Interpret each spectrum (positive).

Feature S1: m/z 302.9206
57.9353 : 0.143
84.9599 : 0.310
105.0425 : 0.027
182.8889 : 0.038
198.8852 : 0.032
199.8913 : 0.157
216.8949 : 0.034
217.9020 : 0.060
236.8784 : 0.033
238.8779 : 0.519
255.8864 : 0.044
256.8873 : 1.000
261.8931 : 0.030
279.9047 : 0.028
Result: Likely inorganic or metal-containing ion. Eluted at 12.0 min.

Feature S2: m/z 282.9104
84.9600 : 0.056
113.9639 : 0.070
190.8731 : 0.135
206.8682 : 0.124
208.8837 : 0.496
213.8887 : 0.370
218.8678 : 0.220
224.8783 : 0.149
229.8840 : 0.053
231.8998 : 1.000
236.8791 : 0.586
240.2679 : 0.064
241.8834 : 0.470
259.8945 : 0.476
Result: Likely inorganic or metal-containing ion. Eluted at 12.0 min.

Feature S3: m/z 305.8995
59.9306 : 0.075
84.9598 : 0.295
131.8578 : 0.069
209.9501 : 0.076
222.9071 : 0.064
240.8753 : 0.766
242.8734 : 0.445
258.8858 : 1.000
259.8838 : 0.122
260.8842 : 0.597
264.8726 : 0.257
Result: Likely inorganic or metal-containing ion. Eluted at 12.0 min.

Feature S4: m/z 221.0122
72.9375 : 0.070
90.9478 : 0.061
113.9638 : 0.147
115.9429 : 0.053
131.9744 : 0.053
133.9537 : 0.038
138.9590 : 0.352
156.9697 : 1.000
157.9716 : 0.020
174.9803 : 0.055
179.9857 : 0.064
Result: Likely inorganic or metal-containing ion. Eluted at 11.9 min.

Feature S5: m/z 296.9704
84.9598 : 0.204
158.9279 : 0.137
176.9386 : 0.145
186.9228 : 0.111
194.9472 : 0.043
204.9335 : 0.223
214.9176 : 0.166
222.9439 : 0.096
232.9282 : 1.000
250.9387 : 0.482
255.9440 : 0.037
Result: Likely inorganic or metal-containing ion. Eluted at 12.0 min.

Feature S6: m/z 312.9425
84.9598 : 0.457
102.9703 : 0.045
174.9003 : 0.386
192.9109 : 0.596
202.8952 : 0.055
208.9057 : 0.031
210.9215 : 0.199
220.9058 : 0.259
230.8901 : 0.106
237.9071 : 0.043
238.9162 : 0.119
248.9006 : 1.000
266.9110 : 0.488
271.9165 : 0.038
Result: Likely inorganic or metal-containing ion. Eluted at 12.0 min.

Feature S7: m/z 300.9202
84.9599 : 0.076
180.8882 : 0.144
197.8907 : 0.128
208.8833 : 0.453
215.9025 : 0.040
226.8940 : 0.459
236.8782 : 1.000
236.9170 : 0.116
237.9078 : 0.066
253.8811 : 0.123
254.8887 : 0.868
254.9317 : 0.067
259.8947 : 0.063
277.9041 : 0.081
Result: Likely inorganic or metal-containing ion. Eluted at 12.0 min.

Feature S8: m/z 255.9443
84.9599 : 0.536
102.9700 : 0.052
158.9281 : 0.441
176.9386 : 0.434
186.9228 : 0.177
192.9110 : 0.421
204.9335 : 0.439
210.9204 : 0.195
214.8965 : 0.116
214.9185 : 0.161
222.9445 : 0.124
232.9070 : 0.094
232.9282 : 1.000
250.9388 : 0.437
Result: Likely inorganic or metal-containing ion. Eluted at 12.0 min.

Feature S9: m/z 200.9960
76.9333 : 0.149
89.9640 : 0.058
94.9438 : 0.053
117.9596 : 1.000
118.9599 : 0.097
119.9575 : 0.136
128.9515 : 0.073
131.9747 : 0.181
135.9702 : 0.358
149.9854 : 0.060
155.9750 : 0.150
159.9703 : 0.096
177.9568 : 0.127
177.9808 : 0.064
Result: Likely inorganic or metal-containing ion. Eluted at 12.0 min.

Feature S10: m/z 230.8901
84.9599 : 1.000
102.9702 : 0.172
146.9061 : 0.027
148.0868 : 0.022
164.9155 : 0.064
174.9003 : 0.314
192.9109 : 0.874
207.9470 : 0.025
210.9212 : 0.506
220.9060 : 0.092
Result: Likely inorganic or metal-containing ion. Eluted at 12.0 min.

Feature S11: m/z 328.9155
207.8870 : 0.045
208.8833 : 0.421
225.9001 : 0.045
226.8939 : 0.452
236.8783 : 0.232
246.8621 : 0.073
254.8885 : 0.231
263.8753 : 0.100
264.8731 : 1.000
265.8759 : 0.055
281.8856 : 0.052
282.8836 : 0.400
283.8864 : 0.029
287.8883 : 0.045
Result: Likely inorganic or metal-containing ion. Eluted at 11.9 min.

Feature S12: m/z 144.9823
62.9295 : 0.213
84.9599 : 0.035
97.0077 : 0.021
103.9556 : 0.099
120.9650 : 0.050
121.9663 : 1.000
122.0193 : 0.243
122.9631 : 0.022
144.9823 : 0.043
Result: Likely inorganic or metal-containing ion. Eluted at 12.0 min.

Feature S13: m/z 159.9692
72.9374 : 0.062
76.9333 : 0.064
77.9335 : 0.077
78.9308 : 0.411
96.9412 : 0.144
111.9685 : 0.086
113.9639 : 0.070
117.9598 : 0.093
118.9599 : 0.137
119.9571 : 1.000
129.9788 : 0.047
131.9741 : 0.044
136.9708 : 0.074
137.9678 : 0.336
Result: Likely inorganic or metal-containing ion. Eluted at 12.0 min.

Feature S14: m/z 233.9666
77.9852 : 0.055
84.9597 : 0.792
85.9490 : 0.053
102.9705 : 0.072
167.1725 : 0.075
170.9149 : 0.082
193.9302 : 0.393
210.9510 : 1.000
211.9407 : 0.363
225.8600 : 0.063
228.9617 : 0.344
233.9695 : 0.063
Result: Likely inorganic or metal-containing ion. Eluted at 12.0 min.

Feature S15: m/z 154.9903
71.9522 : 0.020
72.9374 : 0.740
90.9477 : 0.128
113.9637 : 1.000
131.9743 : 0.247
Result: Likely inorganic or metal-containing ion. Eluted at 12.0 min.

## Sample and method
MS platform: Q Exactive
Sample: run type: standard; method: C18 reversed-phase UHPLC, Q Exactive, LC-MS/MS; material: Sigma chemical standard mixture
Dataset: ONR - Primary - Standards
